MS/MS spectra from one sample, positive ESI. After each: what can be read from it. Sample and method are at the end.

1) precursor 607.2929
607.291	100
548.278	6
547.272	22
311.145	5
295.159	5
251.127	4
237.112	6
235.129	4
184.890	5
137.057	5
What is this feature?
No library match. No formula scored well. Precursor loses C2H4O2 to 547.272. Retention 531 s.

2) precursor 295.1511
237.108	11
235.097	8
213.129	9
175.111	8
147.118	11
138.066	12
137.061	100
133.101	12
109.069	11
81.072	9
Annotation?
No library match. Ranked ion formulas (unconfirmed): C11H23N2O7+ (score 0.12, explains 74%). By mass alone: 81.072 C6H9+. Retention 315 s.

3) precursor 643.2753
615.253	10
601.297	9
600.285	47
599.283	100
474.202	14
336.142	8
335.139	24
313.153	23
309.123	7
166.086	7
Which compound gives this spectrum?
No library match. No formula scored well. Precursor loses CO2 to 599.283. Retention 244 s.

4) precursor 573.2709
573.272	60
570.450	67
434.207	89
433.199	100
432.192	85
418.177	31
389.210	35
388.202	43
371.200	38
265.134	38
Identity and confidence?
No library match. Ranked ion formulas (unconfirmed): C32H37N4O6+ (score 0.08, explains 78%). Retention 286 s.

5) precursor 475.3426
249.149	43	C15H21O3+
219.137	48
189.165	100	C14H21+
187.148	70	C14H19+
185.133	71	C14H17+
177.164	59	C13H21+
175.149	65	C13H19+
173.133	52	C13H17+
159.118	50	C12H15+
119.086	57	C9H11+
Identity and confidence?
Likely formula C29H46O5 ([M+H]+, ion C29H47O5+). Likely class: Prenol lipids. Retention 319 s.

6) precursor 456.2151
403.071	13
385.060	13
357.067	7
317.145	6
316.138	25
315.134	100	C17H19N2O4+
297.125	7	C17H17N2O3+
269.122	4	C17H17O3+
255.115	13	C15H15N2O2+
227.073	4	C14H11O3+
Best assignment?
Ion formula probably C24H30N3O6+. A better scan would help confirm this. Retention 212 s.

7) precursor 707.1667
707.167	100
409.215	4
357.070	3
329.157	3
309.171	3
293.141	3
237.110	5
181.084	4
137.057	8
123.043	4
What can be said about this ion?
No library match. Ranked ion formulas (unconfirmed): C22H36N4O20P+ (score 0.08, explains 95%). Retention 563 s.

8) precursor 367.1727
309.168	28	C15H26NaO5+
307.152	22	C15H24NaO5+
237.110	100
209.080	22
195.100	23	C9H16NaO3+
193.084	24	C9H14NaO3+
179.069	51	C8H12NaO3+
137.059	28	C6H10NaO2+
123.043	39
121.063	42	C6H10NaO+
Annotation?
Likely formula C17H28O7 ([M+Na]+, ion C17H28NaO7+). A better scan would help confirm this. Retention 608 s.

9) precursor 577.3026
453.222	30
452.220	91	C25H30N3O5+
313.155	40
312.144	41
311.140	100	C18H19N2O3+
288.142	10
287.140	54	C16H19N2O3+
164.073	20	C9H10NO2+
148.077	31	C9H10NO+
140.072	32	C7H10NO2+
Annotation?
Ion formula probably C32H41N4O6+. Retention 247 s.

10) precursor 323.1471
323.146	100	C15H24NaO6+ precursor
321.164	20
267.121	28	C12H20NaO5+
265.106	70	C12H18NaO5+
263.161	19
237.109	22
235.131	42	C12H20NaO3+
209.079	16	C9H14NaO4+
179.068	28	C8H12NaO3+
123.041	17
Annotation?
Likely formula C15H24O6 ([M+Na]+, ion C15H24NaO6+). A better scan would help confirm this. Retention 722 s.

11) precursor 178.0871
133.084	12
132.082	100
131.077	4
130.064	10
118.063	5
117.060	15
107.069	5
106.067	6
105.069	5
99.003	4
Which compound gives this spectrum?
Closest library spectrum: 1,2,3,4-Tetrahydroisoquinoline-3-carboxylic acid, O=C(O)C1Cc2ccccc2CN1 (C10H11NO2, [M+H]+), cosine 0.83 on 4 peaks; too weak to name it. Ranked ion formulas (unconfirmed): C10H12NO2+ (score 0.93, explains 41%). The first would be C10H11NO2 as [M+H]+. If C10H12NO2+: main product ions: 132.082 C9H10N+, 106.067 C7H8N+, 105.069 C8H9+. Precursor loses CH2O2 to 132.082. Retention 179 s.

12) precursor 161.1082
145.084	11
144.081	100	C10H10N+
144.045	16
143.074	56
128.050	7
127.055	10
117.068	28
116.054	8
115.055	27	C9H7+
91.056	11	C7H7+
Best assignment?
Likely Tryptamine, NCCc1c[nH]c2ccccc12 (C10H12N2, [M+H]+). Retention 88 s.
Chance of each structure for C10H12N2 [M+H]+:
Tryptamine, NCCc1c[nH]c2ccccc12 82%
something else 18%

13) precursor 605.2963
481.216	11
480.214	13	C26H30N3O6+
466.196	15	C25H28N3O6+
434.209	8	C25H28N3O4+
433.203	12
432.195	7
343.160	12
342.156	28
341.151	100
208.098	8	C11H14NO3+
Annotation?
Likely formula C33H40N4O7 ([M+H]+, ion C33H41N4O7+). A better scan would help confirm this. Retention 239 s.

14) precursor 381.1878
381.189	58	C18H30NaO7+ precursor
323.147	29	C15H24NaO6+
321.131	31	C15H22NaO6+
237.110	91
209.079	100	C9H14NaO4+
195.099	33	C9H16NaO3+
193.084	49	C9H14NaO3+
179.068	30	C8H12NaO3+
177.089	30	C9H14NaO2+
123.043	46
What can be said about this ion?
Likely formula C18H30O7 ([M+Na]+, ion C18H30NaO7+). A better scan would help confirm this. Retention 674 s.

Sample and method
Sample origin: Ceratotherium simum simum
MS platform: maXis
Study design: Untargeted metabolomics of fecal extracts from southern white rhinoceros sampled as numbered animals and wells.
Material: feces
Extract: methanol
Method: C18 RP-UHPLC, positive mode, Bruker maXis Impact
Study: SD Zoo - TheWilds - Maxis
